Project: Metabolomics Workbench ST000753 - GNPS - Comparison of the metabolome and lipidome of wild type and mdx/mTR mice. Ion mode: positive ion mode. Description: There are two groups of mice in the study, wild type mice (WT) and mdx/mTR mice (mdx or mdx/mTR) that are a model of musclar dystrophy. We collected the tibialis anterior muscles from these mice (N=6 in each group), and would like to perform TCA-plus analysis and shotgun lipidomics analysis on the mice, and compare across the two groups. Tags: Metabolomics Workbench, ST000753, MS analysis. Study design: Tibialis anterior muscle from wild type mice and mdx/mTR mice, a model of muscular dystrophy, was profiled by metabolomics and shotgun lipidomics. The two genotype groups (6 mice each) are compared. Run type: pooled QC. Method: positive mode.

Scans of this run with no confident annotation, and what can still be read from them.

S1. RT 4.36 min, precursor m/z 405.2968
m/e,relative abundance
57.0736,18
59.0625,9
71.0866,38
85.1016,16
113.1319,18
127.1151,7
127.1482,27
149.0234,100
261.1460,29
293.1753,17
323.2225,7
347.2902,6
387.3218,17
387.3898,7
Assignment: Fragments with one fitting formula: 127.1482 C9H19+, 113.1319 C8H17+, 85.1016 C6H13+. Formula: undetermined. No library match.

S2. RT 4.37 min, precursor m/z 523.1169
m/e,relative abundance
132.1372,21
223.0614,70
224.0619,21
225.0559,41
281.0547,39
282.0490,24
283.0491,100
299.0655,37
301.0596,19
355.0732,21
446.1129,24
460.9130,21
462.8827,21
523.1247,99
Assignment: Fragments with one fitting formula: 132.1372 C7H18NO+. Formula: undetermined. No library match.

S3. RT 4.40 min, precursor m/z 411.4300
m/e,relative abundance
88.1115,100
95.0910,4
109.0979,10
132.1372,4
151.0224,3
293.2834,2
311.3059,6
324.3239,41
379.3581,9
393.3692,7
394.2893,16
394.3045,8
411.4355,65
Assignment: Fragments with one fitting formula: 88.1115 C5H14N+. Ranked ion formulas (unconfirmed): C26H55N2O+, score 0.48. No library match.
